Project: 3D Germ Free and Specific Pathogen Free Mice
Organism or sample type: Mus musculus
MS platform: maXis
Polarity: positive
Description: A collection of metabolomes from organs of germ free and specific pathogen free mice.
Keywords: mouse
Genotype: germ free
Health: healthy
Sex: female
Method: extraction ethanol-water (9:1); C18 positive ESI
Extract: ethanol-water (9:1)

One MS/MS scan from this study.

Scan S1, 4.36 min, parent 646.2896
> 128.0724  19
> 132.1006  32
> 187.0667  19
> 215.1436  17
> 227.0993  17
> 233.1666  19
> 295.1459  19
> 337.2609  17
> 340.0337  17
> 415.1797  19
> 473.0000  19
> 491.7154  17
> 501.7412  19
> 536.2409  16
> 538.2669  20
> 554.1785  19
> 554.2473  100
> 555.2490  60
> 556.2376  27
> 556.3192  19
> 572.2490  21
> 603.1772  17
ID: Formula: undetermined. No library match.
